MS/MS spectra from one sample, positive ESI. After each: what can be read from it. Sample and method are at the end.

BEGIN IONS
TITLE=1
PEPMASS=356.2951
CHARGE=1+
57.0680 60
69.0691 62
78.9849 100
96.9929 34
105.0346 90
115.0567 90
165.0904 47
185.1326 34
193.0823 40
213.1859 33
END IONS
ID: Fragments with one fitting formula: 69.0691 C5H9+. Retention 31.1 min.

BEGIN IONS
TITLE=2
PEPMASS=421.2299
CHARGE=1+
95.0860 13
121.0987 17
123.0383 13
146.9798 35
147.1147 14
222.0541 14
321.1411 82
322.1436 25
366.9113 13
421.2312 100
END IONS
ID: Tentatively Tri(butoxyethyl)phosphate, CCCCOCCOP(=O)(OCCOCCCC)OCCOCCCC (C18H39O7P, [M+Na]+). Confidence 0.67. Retention 30.9 min.
Chance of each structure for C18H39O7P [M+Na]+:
Tri(butoxyethyl)phosphate, CCCCOCCOP(=O)(OCCOCCCC)OCCOCCCC, p=0.67
none of these, p=0.33
Fragment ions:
421.2312 C18H39NaO7P+ precursor
321.1411 C12H27NaO6P+ (loss of C6H12O)
147.1147 C11H15+
146.9798 C2H5NaO4P+

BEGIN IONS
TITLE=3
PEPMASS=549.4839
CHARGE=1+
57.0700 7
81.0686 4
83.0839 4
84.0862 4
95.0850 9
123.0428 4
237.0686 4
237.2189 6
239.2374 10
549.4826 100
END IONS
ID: Best ion formula, uncertain: C35H65O4+. Retention 31.5 min.

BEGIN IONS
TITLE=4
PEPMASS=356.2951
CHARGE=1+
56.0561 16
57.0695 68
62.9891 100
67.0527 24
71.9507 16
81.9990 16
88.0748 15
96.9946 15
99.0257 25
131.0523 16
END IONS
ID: Tentative formulas, best first: C21H42NOS+ (61% of fragment height). If right, neutral C21H41NOS, [M+H]+. If C21H42NOS+: assigned ions: 131.0523 C6H11OS+, 99.0257 C5H7S+, 88.0748 C4H10NO+, 67.0527 C5H7+, 62.9891 CH3OS+, 57.0695 C4H9+. Retention 31.7 min.

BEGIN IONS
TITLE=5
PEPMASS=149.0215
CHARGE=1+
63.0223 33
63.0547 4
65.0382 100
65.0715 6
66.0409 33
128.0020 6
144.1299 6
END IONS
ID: Best ion formula, uncertain: C8H5O3+. Confidence 0.58. Retention 31.5 min.
Fragment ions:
65.0382 C5H5+ (loss of C3O3)
63.0223 C5H3+ (loss of C3H2O3)

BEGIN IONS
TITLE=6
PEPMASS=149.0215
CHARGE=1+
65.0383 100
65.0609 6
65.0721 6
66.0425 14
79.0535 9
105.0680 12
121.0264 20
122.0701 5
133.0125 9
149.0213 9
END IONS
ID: Best ion formula, uncertain: C8H5O3+. Confidence 0.85. Retention 31.4 min.
Fragment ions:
149.0213 C8H5O3+ precursor
121.0264 C7H5O2+ (loss of CO)
65.0383 C5H5+ (loss of C3O3)

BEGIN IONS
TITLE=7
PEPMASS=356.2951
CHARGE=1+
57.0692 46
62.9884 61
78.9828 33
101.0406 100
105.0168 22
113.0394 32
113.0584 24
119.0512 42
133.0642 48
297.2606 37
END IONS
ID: Tentative formulas, best first: C21H42NOS+ (59% of fragment height). If right, neutral C21H41NOS, [M+H]+. If C21H42NOS+: assigned ions: 119.0512 C5H11OS+, 101.0406 C5H9S+, 62.9884 CH3OS+, 57.0692 C4H9+. Retention 31.9 min.

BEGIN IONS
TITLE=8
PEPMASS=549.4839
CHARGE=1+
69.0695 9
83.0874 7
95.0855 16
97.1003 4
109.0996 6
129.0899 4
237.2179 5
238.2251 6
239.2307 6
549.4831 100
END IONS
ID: Best ion formula, uncertain: C35H65O4+. Retention 31.8 min.

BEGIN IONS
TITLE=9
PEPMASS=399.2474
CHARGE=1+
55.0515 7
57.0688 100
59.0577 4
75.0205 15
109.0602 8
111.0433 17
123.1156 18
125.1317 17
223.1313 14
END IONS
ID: Tentatively Tri(butoxyethyl)phosphate, CCCCOCCOP(=O)(OCCOCCCC)OCCOCCCC (C18H39O7P, [M+H]+). A better scan would help confirm this. Confidence 0.58. Retention 31.1 min.
Chance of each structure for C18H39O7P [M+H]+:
Tri(butoxyethyl)phosphate, CCCCOCCOP(=O)(OCCOCCCC)OCCOCCCC, p=0.58
tris[2-(2-methylpropoxy)ethyl] phosphate, CC(C)COCCOP(=O)(OCCOCC(C)C)OCCOCC(C)C, p=0.08
CCCCOCCC(CCOCCCC)(COCCCC)OP(=O)(O)O, p=0.04
none of these, p=0.30
Fragment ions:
125.1317 C9H17+
123.1156 C9H15+
111.0433 C6H7O2+
57.0688 C4H9+

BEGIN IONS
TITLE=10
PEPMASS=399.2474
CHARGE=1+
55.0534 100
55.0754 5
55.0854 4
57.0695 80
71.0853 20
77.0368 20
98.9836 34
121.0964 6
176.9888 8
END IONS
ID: Tentatively Tri(butoxyethyl)phosphate, CCCCOCCOP(=O)(OCCOCCCC)OCCOCCCC (C18H39O7P, [M+H]+). Confidence 0.51. Retention 30.9 min.
Chance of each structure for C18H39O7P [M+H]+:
Tri(butoxyethyl)phosphate, CCCCOCCOP(=O)(OCCOCCCC)OCCOCCCC, p=0.51
tris[2-(2-methylpropoxy)ethyl] phosphate, CC(C)COCCOP(=O)(OCCOCC(C)C)OCCOCC(C)C, p=0.22
tris(2-butan-2-yloxyethyl) phosphate, CCC(C)OCCOP(=O)(OCCOC(C)CC)OCCOC(C)CC, p=0.03
none of these, p=0.24
Fragment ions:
98.9836 H4O4P+
71.0853 C5H11+
57.0695 C4H9+
55.0534 C4H7+

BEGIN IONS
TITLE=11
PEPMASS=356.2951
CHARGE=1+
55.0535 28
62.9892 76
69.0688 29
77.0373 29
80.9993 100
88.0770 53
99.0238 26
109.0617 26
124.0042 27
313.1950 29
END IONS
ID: Fragments with one fitting formula: 77.0373 C6H5+, 69.0688 C5H9+, 55.0535 C4H7+. Retention 31.1 min.

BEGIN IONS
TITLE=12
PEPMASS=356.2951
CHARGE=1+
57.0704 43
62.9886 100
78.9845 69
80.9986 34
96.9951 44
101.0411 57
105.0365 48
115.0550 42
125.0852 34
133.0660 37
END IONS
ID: Fragments with one fitting formula: 57.0704 C4H9+. Retention 31.3 min.

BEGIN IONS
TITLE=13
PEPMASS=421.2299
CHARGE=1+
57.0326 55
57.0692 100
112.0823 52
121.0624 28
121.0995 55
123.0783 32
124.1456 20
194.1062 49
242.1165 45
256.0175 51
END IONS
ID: Tentatively Tri(butoxyethyl)phosphate, CCCCOCCOP(=O)(OCCOCCCC)OCCOCCCC (C18H39O7P, [M+Na]+). A better scan would help confirm this. Confidence 0.56. Retention 31.0 min.
Chance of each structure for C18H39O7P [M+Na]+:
Tri(butoxyethyl)phosphate, CCCCOCCOP(=O)(OCCOCCCC)OCCOCCCC, p=0.61
tris[2-(2-methylpropoxy)ethyl] phosphate, CC(C)COCCOP(=O)(OCCOCC(C)C)OCCOCC(C)C, p=0.11
none of these, p=0.28
Fragment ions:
121.0995 C9H13+
57.0692 C4H9+
57.0326 C3H5O+

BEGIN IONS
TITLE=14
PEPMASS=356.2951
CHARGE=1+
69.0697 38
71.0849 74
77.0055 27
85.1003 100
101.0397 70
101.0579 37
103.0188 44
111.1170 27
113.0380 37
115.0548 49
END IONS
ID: Fragments with one fitting formula: 113.0380 C9H5+, 111.1170 C8H15+, 85.1003 C6H13+, 71.0849 C5H11+, 69.0697 C5H9+. Retention 31.7 min.

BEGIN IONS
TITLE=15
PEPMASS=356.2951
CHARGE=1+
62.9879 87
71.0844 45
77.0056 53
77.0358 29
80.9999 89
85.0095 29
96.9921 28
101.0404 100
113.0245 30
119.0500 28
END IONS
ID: Fragments with one fitting formula: 71.0844 C5H11+. Retention 31.2 min.

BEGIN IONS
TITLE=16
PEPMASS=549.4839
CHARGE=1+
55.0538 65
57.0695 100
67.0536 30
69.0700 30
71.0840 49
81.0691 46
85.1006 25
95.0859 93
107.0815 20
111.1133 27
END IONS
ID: Fragments with one fitting formula: 85.1006 C6H13+, 81.0691 C6H9+, 71.0840 C5H11+, 69.0700 C5H9+, 67.0536 C5H7+, 57.0695 C4H9+, 55.0538 C4H7+. Retention 31.6 min.

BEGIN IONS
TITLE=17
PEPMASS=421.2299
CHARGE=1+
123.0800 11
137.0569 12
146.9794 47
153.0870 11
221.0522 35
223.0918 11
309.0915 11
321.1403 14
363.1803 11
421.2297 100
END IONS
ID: Best ion formula, uncertain: C18H39NaO7P+. Retention 31.0 min.

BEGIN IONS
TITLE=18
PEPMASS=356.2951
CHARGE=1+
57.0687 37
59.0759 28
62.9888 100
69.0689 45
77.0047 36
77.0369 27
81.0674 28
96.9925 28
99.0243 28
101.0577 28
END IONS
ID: Fragments with one fitting formula: 69.0689 C5H9+, 57.0687 C4H9+. Tentative formulas, best first: C21H42NOS+ (49% of fragment height). Retention 31.1 min.

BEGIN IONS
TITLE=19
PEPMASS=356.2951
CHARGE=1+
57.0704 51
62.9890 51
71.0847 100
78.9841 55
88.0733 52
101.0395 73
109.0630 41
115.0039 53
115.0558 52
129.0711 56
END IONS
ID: Fragments with one fitting formula: 71.0847 C5H11+, 57.0704 C4H9+. Retention 31.4 min.

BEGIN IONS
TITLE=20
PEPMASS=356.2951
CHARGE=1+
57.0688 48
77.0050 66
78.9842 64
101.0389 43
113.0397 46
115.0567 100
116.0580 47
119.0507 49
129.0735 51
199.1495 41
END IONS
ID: Fragments with one fitting formula: 57.0688 C4H9+. Retention 31.8 min.

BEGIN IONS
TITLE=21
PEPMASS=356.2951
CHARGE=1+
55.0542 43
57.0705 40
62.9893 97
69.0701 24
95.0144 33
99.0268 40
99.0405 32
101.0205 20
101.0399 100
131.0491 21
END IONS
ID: Fragments with one fitting formula: 69.0701 C5H9+, 55.0542 C4H7+. Retention 31.9 min.

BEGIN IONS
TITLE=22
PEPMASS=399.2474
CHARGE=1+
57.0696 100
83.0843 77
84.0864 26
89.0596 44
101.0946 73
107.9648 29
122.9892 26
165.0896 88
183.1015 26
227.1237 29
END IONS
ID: Tentatively Tri(butoxyethyl)phosphate, CCCCOCCOP(=O)(OCCOCCCC)OCCOCCCC (C18H39O7P, [M+H]+). Confidence 0.57. Retention 31.0 min.
Chance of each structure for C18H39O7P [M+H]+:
Tri(butoxyethyl)phosphate, CCCCOCCOP(=O)(OCCOCCCC)OCCOCCCC, p=0.57
tris[2-(2-methylpropoxy)ethyl] phosphate, CC(C)COCCOP(=O)(OCCOCC(C)C)OCCOCC(C)C, p=0.05
none of these, p=0.38
Fragment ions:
165.0896 C10H13O2+
101.0946 C6H13O+
89.0596 C4H9O2+
83.0843 C6H11+
57.0696 C4H9+

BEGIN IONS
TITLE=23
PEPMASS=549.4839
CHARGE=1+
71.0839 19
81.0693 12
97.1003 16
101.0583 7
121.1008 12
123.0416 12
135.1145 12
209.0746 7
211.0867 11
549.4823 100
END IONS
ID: Best ion formula, uncertain: C35H65O4+. Retention 31.5 min.

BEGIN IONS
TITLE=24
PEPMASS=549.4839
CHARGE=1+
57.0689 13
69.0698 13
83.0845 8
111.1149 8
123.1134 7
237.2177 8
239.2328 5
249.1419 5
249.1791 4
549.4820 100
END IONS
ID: Composition C35H65O4+; not identified further. A better scan would help confirm this. Retention 31.9 min.

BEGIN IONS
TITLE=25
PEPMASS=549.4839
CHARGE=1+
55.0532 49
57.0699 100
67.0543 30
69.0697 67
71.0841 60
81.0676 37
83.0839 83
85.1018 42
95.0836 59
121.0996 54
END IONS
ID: Best ion formula, uncertain: C35H65O4+. Confidence 0.74. Retention 31.8 min.
Fragment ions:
121.0996 C9H13+
83.0839 C6H11+
71.0841 C5H11+
69.0697 C5H9+
67.0543 C5H7+
57.0699 C4H9+
55.0532 C4H7+

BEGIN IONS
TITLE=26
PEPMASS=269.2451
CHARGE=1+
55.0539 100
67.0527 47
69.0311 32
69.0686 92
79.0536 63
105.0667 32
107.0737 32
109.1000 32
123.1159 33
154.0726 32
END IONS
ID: Ion C17H33O2+, likely [M+H]+ of C17H32O2; structure open. Confidence 0.71. Retention 31.2 min.
Fragment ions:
123.1159 C9H15+ (loss of C8H18O2)
109.1000 C8H13+ (loss of C9H20O2)
79.0536 C6H7+ (loss of C11H26O2)
69.0686 C5H9+
67.0527 C5H7+
55.0539 C4H7+

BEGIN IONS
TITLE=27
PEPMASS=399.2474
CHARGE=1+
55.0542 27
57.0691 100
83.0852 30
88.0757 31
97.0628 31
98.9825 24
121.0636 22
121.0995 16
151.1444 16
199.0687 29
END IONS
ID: Tentatively Tri(butoxyethyl)phosphate, CCCCOCCOP(=O)(OCCOCCCC)OCCOCCCC (C18H39O7P, [M+H]+). Confidence 0.62. Retention 31.1 min.
Chance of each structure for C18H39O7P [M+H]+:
Tri(butoxyethyl)phosphate, CCCCOCCOP(=O)(OCCOCCCC)OCCOCCCC, p=0.62
tris[2-(2-methylpropoxy)ethyl] phosphate, CC(C)COCCOP(=O)(OCCOCC(C)C)OCCOCC(C)C, p=0.08
CCCCOCCC(CCOCCCC)(COCCCC)OP(=O)(O)O, p=0.04
none of these, p=0.26
Fragment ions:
121.0995 C9H13+
121.0636 C8H9O+
98.9825 H4O4P+
83.0852 C6H11+
57.0691 C4H9+
55.0542 C4H7+

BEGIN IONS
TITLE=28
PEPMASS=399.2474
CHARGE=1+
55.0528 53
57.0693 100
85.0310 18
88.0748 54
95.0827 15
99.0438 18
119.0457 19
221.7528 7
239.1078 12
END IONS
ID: Tentatively Tri(butoxyethyl)phosphate, CCCCOCCOP(=O)(OCCOCCCC)OCCOCCCC (C18H39O7P, [M+H]+). A better scan would help confirm this. Confidence 0.51. Retention 31.0 min.
Chance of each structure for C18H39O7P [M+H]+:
Tri(butoxyethyl)phosphate, CCCCOCCOP(=O)(OCCOCCCC)OCCOCCCC, p=0.51
none of these, p=0.49
Fragment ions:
99.0438 C5H7O2+
57.0693 C4H9+
55.0528 C4H7+

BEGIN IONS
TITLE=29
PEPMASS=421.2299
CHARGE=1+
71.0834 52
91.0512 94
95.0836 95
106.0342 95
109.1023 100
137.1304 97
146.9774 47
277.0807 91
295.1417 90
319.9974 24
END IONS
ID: Best ion formula, uncertain: C18H39NaO7P+. A better scan would help confirm this. Retention 31.0 min.

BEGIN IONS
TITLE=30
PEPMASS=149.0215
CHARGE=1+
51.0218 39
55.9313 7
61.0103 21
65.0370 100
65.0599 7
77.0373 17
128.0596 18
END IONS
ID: Composition C8H5O3+; not identified further. A better scan would help confirm this. Confidence 0.95. Retention 31.4 min.
Fragment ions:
77.0373 C6H5+ (loss of C2O3)
65.0370 C5H5+ (loss of C3O3)
51.0218 C4H3+ (loss of C4H2O3)

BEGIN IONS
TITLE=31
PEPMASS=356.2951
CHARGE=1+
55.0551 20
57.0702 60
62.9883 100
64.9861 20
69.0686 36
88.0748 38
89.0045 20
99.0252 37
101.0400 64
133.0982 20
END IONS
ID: Fragments with one fitting formula: 88.0748 C4H10NO+, 69.0686 C5H9+, 57.0702 C4H9+. Retention 31.4 min.

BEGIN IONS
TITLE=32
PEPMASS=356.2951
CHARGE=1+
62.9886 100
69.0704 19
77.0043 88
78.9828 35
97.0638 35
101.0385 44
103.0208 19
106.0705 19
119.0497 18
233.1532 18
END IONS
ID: Tentative formulas, best first: C21H42NOS+ (53% of fragment height). If right, neutral C21H41NOS, [M+H]+. If C21H42NOS+: assigned ions: 103.0208 C4H7OS+, 97.0638 C6H9O+, 77.0043 C2H5OS+, 62.9886 CH3OS+. Retention 31.9 min.

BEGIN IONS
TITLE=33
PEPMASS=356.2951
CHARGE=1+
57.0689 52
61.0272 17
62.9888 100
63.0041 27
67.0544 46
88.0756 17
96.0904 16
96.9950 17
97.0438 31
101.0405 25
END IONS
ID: Fragments with one fitting formula: 88.0756 C4H10NO+, 67.0544 C5H7+, 61.0272 C2H5O2+, 57.0689 C4H9+. Tentative formulas, best first: C21H42NOS+ (55% of fragment height). Retention 31.3 min.

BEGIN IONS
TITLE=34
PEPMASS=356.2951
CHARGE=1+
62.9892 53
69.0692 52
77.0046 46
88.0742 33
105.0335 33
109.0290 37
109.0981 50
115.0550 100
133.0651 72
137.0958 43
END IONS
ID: Fragments with one fitting formula: 137.0958 C9H13O+, 88.0742 C4H10NO+, 69.0692 C5H9+. Retention 31.2 min.

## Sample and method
Source: Brachypodium distachyon
MS platform: 6520 Quadrupole Time-of-Flight LC/MS
Sample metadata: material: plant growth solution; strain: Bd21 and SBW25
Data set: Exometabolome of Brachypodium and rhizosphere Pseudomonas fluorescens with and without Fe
